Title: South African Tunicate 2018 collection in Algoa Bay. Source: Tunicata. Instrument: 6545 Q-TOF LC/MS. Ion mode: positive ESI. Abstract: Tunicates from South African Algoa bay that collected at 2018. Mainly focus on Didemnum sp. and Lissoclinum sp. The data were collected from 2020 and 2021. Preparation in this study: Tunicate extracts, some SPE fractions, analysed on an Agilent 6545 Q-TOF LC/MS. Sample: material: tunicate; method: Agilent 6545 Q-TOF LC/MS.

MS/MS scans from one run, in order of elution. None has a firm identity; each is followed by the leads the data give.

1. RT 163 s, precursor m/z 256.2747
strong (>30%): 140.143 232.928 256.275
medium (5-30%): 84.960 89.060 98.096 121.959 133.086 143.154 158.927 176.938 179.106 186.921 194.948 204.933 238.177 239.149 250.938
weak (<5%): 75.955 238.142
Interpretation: By mass alone: 143.154 C8H19N2+, 140.143 C9H18N+, 98.096 C6H12N+.

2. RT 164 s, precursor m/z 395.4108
strong (>30%): 140.143 [C9H18N+ (*C1CC(C)(C)NC(C)(C)C1)] 395.411 [C24H51N4+ (precursor)]
medium (5-30%): 282.291 [C17H36N3+]
weak (<5%): 84.081 [C5H10N+ tetrahydropyridinium (piperidine type)] 120.081 126.127 239.248 256.273
Interpretation: Likely HALS: 61260-55-7, CC1(C)CC(NCCCCCCNC2CC(C)(C)NC(C)(C)C2)CC(C)(C)N1 (C24H50N4, [M+H]+).
Chance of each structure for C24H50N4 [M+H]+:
- HALS: 61260-55-7, CC1(C)CC(NCCCCCCNC2CC(C)(C)NC(C)(C)C2)CC(C)(C)N1, p=0.74
- CC1NC(C)(C)CC(NCCCCCCNC2CC(C)(C)NC(C)C2C)C1C, p=0.05
- not listed, p=0.21

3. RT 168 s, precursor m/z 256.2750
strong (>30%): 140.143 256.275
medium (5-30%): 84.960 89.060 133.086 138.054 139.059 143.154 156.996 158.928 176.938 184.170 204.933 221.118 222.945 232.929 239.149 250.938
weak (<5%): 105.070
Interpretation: By mass alone: 143.154 C8H19N2+, 140.143 C9H18N+.

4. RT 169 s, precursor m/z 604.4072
strong (>30%): 112.112 [C7H14N+] 184.170 [C11H22NO+] 186.196 [C10H24N3+] 255.243 [C15H31N2O+] 404.218 [C21H30N3O5+] 604.406 [C32H54N5O6+ (precursor)]
medium (5-30%): 84.081 [C5H10N+] 98.096 [C6H12N+] 115.123 [C6H15N2+] 196.181 [C11H22N3+] 333.144 [C17H21N2O5+] 386.385 [C21H48N5O+]
weak (<5%): 127.112 [C8H15O+] 142.134 232.097 350.171 360.228 396.369 [C22H46N5O+]
Interpretation: Ion C32H54N5O6+, likely [M+H]+ of C32H53N5O6; structure open.

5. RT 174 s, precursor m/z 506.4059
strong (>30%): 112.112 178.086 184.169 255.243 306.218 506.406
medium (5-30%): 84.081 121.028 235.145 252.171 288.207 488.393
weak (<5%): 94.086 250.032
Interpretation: By mass alone: 112.112 C7H14N+, 84.081 C5H10N+.

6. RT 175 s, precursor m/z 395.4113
strong (>30%): 140.143 [C9H18N+ (*C1CC(C)(C)NC(C)(C)C1)] 395.410 [C24H51N4+ (precursor)]
medium (5-30%): 282.290 [C17H36N3+]
weak (<5%): 84.081 [C5H10N+ tetrahydropyridinium (piperidine type)] 84.085 91.092 126.128 135.117 [C10H15+] 153.127 157.170 [C9H21N2+ (*NC1CC(C)(C)NC(C)(C)C1)] 217.039 252.286
Interpretation: Likely HALS: 61260-55-7, CC1(C)CC(NCCCCCCNC2CC(C)(C)NC(C)(C)C2)CC(C)(C)N1 (C24H50N4, [M+H]+).
Chance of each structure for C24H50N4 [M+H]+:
- HALS: 61260-55-7, CC1(C)CC(NCCCCCCNC2CC(C)(C)NC(C)(C)C2)CC(C)(C)N1, p=0.73
- CC1NC(C)(C)CC(NCCCCCCNC2CC(C)(C)NC(C)C2C)C1C, p=0.05
- not listed, p=0.22

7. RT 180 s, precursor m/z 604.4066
strong (>30%): 112.112 [C7H14N+] 184.170 [C11H22NO+] 186.196 [C10H24N3+] 255.243 [C15H31N2O+] 604.407 [C32H54N5O6+ (precursor)]
medium (5-30%): 84.081 [C5H10N+] 98.097 [C6H12N+] 115.123 [C6H15N2+] 196.181 [C11H22N3+] 386.385 [C21H48N5O+] 404.218 [C21H30N3O5+]
weak (<5%): 99.092 127.112 [C8H15O+] 142.134 167.070 301.165 333.143 350.171 360.228 396.370 [C22H46N5O+]
Interpretation: Ion C32H54N5O6+, likely [M+H]+ of C32H53N5O6; structure open.

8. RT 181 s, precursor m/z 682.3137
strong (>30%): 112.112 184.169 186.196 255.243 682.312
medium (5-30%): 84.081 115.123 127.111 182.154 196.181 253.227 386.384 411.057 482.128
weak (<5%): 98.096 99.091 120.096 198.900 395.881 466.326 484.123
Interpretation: Tentative formulas, best first: C27H48N5O15+ (88% of fragment height). By mass alone: 127.111 C8H15O+, 115.123 C6H15N2+, 112.112 C7H14N+, 84.081 C5H10N+.

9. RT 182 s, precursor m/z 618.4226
strong (>30%): 112.112 [C7H14N+] 186.196 [C10H24N3+] 198.185 [C12H24NO+] 269.259 [C16H33N2O+] 618.422 [C33H56N5O6+ (precursor)]
medium (5-30%): 84.081 [C5H10N+] 98.096 [C6H12N+] 115.123 [C6H15N2+] 184.169 [C11H22NO+] 196.181 [C11H22N3+] 333.144 [C17H21N2O5+] 400.401 [C22H50N5O+] 404.218 [C21H30N3O5+]
weak (<5%): 123.117 [C9H15+] 142.134 185.172 253.228 255.243 360.229 410.387
Interpretation: Ion C33H56N5O6+, likely [M+H]+ of C33H55N5O6; structure open.

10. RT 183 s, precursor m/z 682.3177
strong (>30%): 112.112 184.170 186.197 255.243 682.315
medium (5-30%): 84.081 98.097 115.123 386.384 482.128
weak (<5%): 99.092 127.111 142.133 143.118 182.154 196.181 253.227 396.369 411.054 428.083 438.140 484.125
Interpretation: By mass alone: 115.123 C6H15N2+, 112.112 C7H14N+, 98.097 C6H12N+, 84.081 C5H10N+.

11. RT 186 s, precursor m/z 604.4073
strong (>30%): 112.112 [C7H14N+] 184.169 [C11H22NO+] 186.196 [C10H24N3+] 255.243 [C15H31N2O+] 386.385 [C21H48N5O+] 404.218 [C21H30N3O5+] 604.407 [C32H54N5O6+ (precursor)]
medium (5-30%): 84.081 [C5H10N+] 98.096 [C6H12N+] 115.123 [C6H15N2+] 128.064 196.001 196.181 [C11H22N3+] 289.296 [C15H37N4O+] 360.229 [C20H30N3O3+] 426.694
weak (<5%): 142.135 [C7H16N3+] 159.015 449.291 [C26H41O6+]
Interpretation: Ion C32H54N5O6+, likely [M+H]+ of C32H53N5O6; structure open.

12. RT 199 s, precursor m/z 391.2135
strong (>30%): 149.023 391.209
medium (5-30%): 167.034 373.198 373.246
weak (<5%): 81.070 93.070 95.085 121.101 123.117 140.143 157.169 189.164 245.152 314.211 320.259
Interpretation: By mass alone: 140.143 C9H18N+, 93.070 C7H9+.

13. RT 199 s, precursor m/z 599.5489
strong (>30%): 599.548 [C35H67N8+ (precursor)]
medium (5-30%): 140.143 [C9H18N+] 460.413 [C26H50N7+] 487.422 [C27H51N8+]
weak (<5%): 92.884 105.146 137.986 158.084 228.921 348.286 [C18H34N7+] 374.306 465.734 486.428 [C28H52N7+]
Interpretation: Ion C35H67N8+, likely [M+H]+ of C35H66N8; structure open.
Chance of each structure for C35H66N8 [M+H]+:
- CC(C)(C)CC(C)(C)Nc1nc2nc(n1)N(C1CC(C)(C)NC(C)(C)C1)CCCCCCN2C1CC(C)(C)NC(C)(C)C1, p=0.25
- Cc1nc(NC2CCCCC2)nc(N(CCCCCCN(C)C2CC(C)(C)NC(C)(C)C2)C2CC(C)(C)NC(C)(C)C2)n1, p=0.06
- not listed, p=0.69

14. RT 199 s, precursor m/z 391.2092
strong (>30%): 149.023 [C8H5O3+] 391.209 [C20H32NaO6+ (precursor)]
medium (5-30%): 167.034 [C8H7O4+] 314.211 373.198 [C20H30NaO5+ (H2O lost)] 373.246
weak (<5%): 81.070 [C6H9+] 86.991 93.070 [C7H9+] 121.101 157.170 320.259 347.376 355.185
Interpretation: Tentative composition C20H32NaO6+.

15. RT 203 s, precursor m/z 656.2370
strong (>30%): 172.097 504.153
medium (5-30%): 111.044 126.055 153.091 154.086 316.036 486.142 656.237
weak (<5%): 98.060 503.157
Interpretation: By mass alone: 172.097 C8H14NO3+, 154.086 C8H12NO2+, 126.055 C6H8NO2+, 111.044 C6H7O2+.
